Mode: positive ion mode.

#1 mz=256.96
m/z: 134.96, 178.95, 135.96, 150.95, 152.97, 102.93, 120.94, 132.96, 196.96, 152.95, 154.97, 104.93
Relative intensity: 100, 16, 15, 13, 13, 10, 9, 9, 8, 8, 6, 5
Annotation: Likely inorganic or metal-containing ion. This scan alone may not settle the call. Estimated probability 0.77. Retention time: 0.6 min.

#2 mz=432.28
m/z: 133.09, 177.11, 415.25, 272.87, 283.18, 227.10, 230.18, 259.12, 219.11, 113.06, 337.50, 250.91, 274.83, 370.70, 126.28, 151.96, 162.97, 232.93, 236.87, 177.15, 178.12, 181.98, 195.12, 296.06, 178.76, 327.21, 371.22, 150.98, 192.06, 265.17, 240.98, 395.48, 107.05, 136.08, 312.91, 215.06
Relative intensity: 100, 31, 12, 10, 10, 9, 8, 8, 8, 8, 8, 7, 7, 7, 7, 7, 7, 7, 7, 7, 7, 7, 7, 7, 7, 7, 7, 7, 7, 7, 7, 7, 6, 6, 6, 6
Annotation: Likely Nonaethylene glycol, OCCOCCOCCOCCOCCOCCOCCOCCOCCO (C18H38O10, [M+NH4]+). This scan alone may not settle the call. Estimated probability 0.86. Retention time: 1.4 min.
Structure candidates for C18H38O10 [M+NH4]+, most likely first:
Nonaethylene glycol, OCCOCCOCCOCCOCCOCCOCCOCCOCCO 0.86
not listed 0.14

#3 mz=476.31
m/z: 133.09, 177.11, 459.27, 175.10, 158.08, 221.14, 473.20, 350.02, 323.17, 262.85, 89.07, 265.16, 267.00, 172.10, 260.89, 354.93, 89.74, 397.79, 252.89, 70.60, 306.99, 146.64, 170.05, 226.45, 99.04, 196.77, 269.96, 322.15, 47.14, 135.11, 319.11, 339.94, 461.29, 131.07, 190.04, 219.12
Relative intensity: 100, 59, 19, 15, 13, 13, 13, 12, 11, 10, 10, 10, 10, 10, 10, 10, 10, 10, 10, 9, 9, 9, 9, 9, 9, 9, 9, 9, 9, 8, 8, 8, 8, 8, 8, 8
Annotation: Likely decaethylene glycol, OCCOCCOCCOCCOCCOCCOCCOCCOCCOCCO (C20H42O11, [M+NH4]+). This scan alone may not settle the call. Estimated probability 0.73. Retention time: 1.4 min.
Structure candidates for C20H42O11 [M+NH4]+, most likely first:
decaethylene glycol, OCCOCCOCCOCCOCCOCCOCCOCCOCCOCCO 0.73
not listed 0.27

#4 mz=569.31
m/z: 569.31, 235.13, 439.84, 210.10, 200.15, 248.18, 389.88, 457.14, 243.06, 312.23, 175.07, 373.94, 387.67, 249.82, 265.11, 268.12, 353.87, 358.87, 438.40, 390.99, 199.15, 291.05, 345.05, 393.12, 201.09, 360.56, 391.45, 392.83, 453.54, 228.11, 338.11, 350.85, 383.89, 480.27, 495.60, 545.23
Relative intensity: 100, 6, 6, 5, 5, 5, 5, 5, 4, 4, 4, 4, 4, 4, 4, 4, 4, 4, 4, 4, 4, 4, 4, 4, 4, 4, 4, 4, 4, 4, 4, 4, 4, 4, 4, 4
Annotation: Tentative composition C24H50NaO13+. This ion alone may not settle the call. Retention time: 1.5 min.

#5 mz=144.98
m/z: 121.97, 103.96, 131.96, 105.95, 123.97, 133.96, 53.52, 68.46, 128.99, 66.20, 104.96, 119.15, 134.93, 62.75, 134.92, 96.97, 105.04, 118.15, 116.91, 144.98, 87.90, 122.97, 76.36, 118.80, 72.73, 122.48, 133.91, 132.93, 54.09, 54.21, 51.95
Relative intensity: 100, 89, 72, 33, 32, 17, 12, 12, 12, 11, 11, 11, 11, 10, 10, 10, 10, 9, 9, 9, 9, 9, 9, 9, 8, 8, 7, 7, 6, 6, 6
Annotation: Tentative composition C5H2N2NaS+. The call may need more than this one scan. Retention time: 2.0 min.

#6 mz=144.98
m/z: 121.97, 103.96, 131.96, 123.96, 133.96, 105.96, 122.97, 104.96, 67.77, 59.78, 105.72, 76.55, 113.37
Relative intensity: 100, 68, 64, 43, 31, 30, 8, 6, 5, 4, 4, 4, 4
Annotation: Tentative composition C5H2N2NaS+. The call may need more than this one scan. Retention time: 2.5 min.

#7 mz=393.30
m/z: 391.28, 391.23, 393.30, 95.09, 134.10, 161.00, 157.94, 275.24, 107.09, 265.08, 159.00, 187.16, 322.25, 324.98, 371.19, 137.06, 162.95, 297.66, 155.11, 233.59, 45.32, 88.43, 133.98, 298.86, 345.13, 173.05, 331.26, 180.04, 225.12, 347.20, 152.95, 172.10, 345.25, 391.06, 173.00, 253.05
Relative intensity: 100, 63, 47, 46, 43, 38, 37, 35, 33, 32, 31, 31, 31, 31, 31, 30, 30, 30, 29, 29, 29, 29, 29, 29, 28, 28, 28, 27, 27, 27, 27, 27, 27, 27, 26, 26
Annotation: Tentative composition C22H42NaO4+. This scan alone may not settle the call. Retention time: 2.7 min.

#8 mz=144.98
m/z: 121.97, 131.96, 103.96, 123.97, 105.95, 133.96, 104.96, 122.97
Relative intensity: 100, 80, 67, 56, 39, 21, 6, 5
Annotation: Tentative composition C5H2N2NaS+. The call may need more than this one scan. Retention time: 3.0 min.

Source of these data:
Instrument: maXis
Study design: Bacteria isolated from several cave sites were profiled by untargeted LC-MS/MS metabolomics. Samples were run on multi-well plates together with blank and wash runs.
This injection: run type: blank
Data set: Cave Bacteria Metabolic Profiling
